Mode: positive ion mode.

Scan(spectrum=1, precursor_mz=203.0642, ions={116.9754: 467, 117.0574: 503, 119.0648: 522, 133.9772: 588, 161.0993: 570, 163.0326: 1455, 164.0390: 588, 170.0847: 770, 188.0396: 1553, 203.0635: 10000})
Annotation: C11H11N2S+; most likely C11H10N2S as [M+H]+. No structure assigned. Likely class: Benzimidazoles. This scan alone may not settle the call. Retention 12.1 min.
Ranked candidates: 1,6-dimethyl-[1,3]thiazolo[3,2-a]benzimidazole, Cc1ccc2c(c1)nc1scc(C)n12 as [M+H]+ 25%; 1,4-dimethyl-[1,3]thiazolo[3,2-a]benzimidazol-4-ium, Cc1csc2n1c1ccccc1[n+]2C as [M]+ 14%; Cc1ccc2nc3scc(C)n3c2c1 as [M+H]+ (in silico) 9%; other 52%
Peak formulas, by exact mass: m/z 117.0574 C8H7N+•; m/z 163.0326 C8H7N2S+ loss of C3H4; m/z 170.0847 C11H10N2+•; m/z 188.0396 C10H8N2S+•; m/z 203.0635 C11H11N2S+ precursor

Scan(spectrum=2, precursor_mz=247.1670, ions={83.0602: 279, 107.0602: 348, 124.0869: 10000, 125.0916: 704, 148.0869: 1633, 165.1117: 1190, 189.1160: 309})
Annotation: Ion formula probably C12H19N6+. Retention 12.2 min.
Peak formulas, by exact mass: m/z 124.0869 C6H10N3+; m/z 148.0869 C8H10N3+ loss of C4H9N3

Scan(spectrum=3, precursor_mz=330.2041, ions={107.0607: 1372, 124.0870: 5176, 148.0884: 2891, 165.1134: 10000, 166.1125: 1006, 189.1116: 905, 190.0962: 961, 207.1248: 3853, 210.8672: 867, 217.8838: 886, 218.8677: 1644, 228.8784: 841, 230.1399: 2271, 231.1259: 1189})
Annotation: Not annotated. Retention 12.2 min.

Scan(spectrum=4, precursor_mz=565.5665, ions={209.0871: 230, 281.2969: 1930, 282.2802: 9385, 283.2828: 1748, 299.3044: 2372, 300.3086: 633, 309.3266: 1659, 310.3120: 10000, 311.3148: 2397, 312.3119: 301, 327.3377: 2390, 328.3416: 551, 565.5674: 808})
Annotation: Likely N-[2-(hexadecanoylamino)ethyl]octadecanamide, CCCCCCCCCCCCCCCCCC(=O)NCCNC(=O)CCCCCCCCCCCCCCC or a close isomer (C36H72N2O2, [M+H]+). Likely class: Fatty Acyls. Retention 10.9 min.
Ranked candidates for C36H72N2O2 [M+H]+: N-[2-(hexadecanoylamino)ethyl]octadecanamide, CCCCCCCCCCCCCCCCCC(=O)NCCNC(=O)CCCCCCCCCCCCCCC 73%; other 27%
Peak formulas, by exact mass: m/z 282.2802 C18H36NO+; m/z 299.3044 C18H39N2O+; m/z 309.3266 C20H41N2+; m/z 310.3120 C20H40NO+; m/z 327.3377 C20H43N2O+; m/z 565.5674 C36H73N2O2+ precursor

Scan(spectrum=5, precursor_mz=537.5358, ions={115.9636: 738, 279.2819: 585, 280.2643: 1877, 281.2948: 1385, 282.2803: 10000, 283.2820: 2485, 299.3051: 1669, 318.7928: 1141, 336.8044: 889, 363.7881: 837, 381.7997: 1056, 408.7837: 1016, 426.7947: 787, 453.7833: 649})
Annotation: Tentatively N-[2-(hexadecanoylamino)ethyl]hexadecanamide, CCCCCCCCCCCCCCCC(=O)NCCNC(=O)CCCCCCCCCCCCCCC or a related isomer (C34H68N2O2, [M+H]+). Retention 11.3 min.
Ranked candidates for C34H68N2O2 [M+H]+: N-[2-(hexadecanoylamino)ethyl]hexadecanamide, CCCCCCCCCCCCCCCC(=O)NCCNC(=O)CCCCCCCCCCCCCCC 64%; other 36%
Peak formulas, by exact mass: m/z 280.2643 C18H34NO+; m/z 281.2948 C18H37N2+; m/z 282.2803 C18H36NO+; m/z 299.3051 C18H39N2O+

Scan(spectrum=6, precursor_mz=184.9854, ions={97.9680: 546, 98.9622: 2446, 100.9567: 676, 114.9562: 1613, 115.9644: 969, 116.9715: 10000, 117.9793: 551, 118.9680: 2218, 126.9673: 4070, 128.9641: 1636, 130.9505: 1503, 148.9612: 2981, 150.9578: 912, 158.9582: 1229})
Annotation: Reads as inorganic or metal-containing ion. Retention 12.3 min.

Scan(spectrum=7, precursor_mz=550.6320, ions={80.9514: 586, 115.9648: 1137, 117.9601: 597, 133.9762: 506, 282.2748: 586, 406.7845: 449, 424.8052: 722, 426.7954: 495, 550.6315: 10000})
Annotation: Reads as inorganic or metal-containing ion. Retention 11.7 min.

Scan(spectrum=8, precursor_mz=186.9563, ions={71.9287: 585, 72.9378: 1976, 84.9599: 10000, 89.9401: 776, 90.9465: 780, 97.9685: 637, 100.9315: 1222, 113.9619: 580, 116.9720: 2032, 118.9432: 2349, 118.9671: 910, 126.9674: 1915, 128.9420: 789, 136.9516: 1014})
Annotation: Reads as inorganic or metal-containing ion. Retention 12.5 min.

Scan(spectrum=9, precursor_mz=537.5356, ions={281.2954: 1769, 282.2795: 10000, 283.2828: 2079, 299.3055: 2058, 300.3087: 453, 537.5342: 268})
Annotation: Tentatively N-[2-(hexadecanoylamino)ethyl]hexadecanamide, CCCCCCCCCCCCCCCC(=O)NCCNC(=O)CCCCCCCCCCCCCCC or a related isomer (C34H68N2O2, [M+H]+). Likely class: Fatty Acyls. Retention 11.7 min.
Ranked candidates for C34H68N2O2 [M+H]+: N-[2-(hexadecanoylamino)ethyl]hexadecanamide, CCCCCCCCCCCCCCCC(=O)NCCNC(=O)CCCCCCCCCCCCCCC 68%; other 32%
Peak formulas, by exact mass: m/z 281.2954 C18H37N2+; m/z 282.2795 C18H36NO+; m/z 299.3055 C18H39N2O+; m/z 537.5342 C34H69N2O2+ precursor

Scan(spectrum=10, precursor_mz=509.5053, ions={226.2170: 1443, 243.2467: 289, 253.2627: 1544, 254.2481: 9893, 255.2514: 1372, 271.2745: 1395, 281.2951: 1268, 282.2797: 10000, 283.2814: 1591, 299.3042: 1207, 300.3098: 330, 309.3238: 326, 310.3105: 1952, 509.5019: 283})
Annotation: Tentatively N-[2-(tetradecanoylamino)ethyl]hexadecanamide, CCCCCCCCCCCCCCCC(=O)NCCNC(=O)CCCCCCCCCCCCC or a related isomer (C32H64N2O2, [M+H]+). Likely class: Fatty Acyls. Retention 10.9 min.
Ranked candidates for C32H64N2O2 [M+H]+: N-[2-(tetradecanoylamino)ethyl]hexadecanamide, CCCCCCCCCCCCCCCC(=O)NCCNC(=O)CCCCCCCCCCCCC 50%; other 50%
Peak formulas, by exact mass: m/z 226.2170 C14H28NO+; m/z 253.2627 C16H33N2+; m/z 254.2481 C16H32NO+; m/z 271.2745 C16H35N2O+; m/z 281.2951 C18H37N2+; m/z 282.2797 C18H36NO+; m/z 310.3105 C20H40NO+; m/z 509.5019 C32H65N2O2+ precursor

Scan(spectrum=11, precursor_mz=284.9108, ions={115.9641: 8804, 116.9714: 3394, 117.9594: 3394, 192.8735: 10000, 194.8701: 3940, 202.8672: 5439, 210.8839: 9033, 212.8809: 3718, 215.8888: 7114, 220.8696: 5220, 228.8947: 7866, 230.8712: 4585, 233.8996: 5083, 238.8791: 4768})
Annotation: Reads as inorganic or metal-containing ion. Retention 11.1 min.

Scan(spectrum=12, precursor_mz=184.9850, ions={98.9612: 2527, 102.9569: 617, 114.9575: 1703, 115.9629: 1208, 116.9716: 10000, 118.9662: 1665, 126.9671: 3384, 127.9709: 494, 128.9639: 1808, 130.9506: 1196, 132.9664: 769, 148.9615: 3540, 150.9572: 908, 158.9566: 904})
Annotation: Reads as inorganic or metal-containing ion. Retention 11.9 min.

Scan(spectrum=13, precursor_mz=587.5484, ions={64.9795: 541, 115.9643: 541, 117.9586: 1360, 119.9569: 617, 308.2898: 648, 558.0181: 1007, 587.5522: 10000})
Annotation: Ion formula C36H72N2NaO2+; adduct and structure open. Another ion of the same compound would help confirm this. Retention 11.4 min.

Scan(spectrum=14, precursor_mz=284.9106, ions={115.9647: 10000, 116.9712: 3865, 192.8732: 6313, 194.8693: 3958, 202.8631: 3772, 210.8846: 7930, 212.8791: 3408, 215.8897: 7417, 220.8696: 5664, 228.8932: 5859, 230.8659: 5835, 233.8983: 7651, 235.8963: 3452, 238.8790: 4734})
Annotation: Reads as inorganic or metal-containing ion. Retention 11.7 min.

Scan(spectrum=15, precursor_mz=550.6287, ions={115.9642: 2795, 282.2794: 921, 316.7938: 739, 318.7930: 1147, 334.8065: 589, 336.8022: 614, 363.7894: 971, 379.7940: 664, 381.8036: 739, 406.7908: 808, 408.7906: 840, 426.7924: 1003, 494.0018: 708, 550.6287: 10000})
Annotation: Reads as inorganic or metal-containing ion. Retention 11.2 min.

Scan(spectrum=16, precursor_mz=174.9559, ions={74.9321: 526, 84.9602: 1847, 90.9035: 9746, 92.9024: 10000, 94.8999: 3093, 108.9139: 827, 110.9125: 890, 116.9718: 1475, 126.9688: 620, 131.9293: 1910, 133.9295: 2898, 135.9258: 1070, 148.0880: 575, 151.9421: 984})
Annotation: Reads as inorganic or metal-containing ion. Retention 12.3 min.

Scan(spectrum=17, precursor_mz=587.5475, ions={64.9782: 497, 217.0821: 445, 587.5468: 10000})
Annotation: Ion formula C36H72N2NaO2+; adduct and structure open. Another ion of the same compound would help confirm this. Retention 12.0 min.

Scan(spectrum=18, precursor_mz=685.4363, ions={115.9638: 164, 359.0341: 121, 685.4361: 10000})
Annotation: Tentatively Tris(2,4-di-tert-butylphenyl)phosphate, CC(C)(C)c1ccc(OP(=O)(Oc2ccc(C(C)(C)C)cc2C(C)(C)C)Oc2ccc(C(C)(C)C)cc2C(C)(C)C)c(C(C)(C)C)c1 (C42H63O4P, [M+Na]+). This scan alone may not settle the call. Retention 11.5 min.
Ranked candidates for C42H63O4P [M+Na]+: Tris(2,4-di-tert-butylphenyl)phosphate, CC(C)(C)c1ccc(OP(=O)(Oc2ccc(C(C)(C)C)cc2C(C)(C)C)Oc2ccc(C(C)(C)C)cc2C(C)(C)C)c(C(C)(C)C)c1 63%; other 37%

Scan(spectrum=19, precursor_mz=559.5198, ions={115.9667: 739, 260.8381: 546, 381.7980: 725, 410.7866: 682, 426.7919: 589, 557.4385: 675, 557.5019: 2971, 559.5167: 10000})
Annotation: Ion formula probably C34H68N2NaO2+. Another ion of the same compound would help confirm this. Retention 11.4 min.

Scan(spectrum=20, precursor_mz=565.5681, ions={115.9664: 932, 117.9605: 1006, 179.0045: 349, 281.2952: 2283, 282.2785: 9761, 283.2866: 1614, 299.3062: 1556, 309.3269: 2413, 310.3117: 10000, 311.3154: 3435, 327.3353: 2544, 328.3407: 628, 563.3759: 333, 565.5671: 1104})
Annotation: Likely N-[2-(hexadecanoylamino)ethyl]octadecanamide, CCCCCCCCCCCCCCCCCC(=O)NCCNC(=O)CCCCCCCCCCCCCCC or a close isomer (C36H72N2O2, [M+H]+). Likely class: Fatty Acyls. Retention 11.4 min.
Ranked candidates for C36H72N2O2 [M+H]+: N-[2-(hexadecanoylamino)ethyl]octadecanamide, CCCCCCCCCCCCCCCCCC(=O)NCCNC(=O)CCCCCCCCCCCCCCC 73%; other 27%
Peak formulas, by exact mass: m/z 281.2952 C18H37N2+; m/z 282.2785 C18H36NO+; m/z 299.3062 C18H39N2O+; m/z 309.3269 C20H41N2+; m/z 310.3117 C20H40NO+; m/z 565.5671 C36H73N2O2+ precursor

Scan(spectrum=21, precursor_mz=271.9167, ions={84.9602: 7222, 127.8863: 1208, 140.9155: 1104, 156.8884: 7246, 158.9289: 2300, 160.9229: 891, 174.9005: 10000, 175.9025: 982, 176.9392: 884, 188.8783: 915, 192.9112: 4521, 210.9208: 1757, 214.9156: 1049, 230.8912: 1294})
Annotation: Reads as inorganic or metal-containing ion. Retention 12.4 min.

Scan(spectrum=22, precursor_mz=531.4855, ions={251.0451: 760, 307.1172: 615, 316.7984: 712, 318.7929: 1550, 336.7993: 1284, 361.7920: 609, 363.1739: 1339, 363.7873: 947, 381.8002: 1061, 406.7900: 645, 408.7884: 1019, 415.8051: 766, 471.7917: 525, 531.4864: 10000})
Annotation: Ion formula C32H64N2NaO2+; adduct and structure open. Another ion of the same compound would help confirm this. Retention 10.9 min.

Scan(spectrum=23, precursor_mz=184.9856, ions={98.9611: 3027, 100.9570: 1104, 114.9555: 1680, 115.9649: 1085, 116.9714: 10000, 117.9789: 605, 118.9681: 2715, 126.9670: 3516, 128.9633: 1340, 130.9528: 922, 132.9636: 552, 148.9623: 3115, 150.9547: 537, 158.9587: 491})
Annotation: Reads as inorganic or metal-containing ion. Retention 11.3 min.

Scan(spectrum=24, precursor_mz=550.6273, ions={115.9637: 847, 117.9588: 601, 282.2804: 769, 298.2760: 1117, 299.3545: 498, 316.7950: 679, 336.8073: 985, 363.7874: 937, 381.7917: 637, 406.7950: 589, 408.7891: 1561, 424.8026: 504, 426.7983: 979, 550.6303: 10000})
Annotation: Reads as inorganic or metal-containing ion. Retention 10.9 min.

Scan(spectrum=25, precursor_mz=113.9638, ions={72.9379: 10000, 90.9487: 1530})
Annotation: Reads as iron adduct ion (FeC2H4NO+). Retention 12.3 min.

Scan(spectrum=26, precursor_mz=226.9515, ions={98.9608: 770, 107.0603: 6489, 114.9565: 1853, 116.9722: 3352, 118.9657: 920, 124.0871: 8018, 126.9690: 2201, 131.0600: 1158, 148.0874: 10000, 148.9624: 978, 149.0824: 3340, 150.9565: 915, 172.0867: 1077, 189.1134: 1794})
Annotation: Reads as inorganic or metal-containing ion. This scan alone may not settle the call. Retention 12.2 min.

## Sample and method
Acquired on: maXis
Sample metadata: run type: blank; method: C18 positive ESI maXis
Title: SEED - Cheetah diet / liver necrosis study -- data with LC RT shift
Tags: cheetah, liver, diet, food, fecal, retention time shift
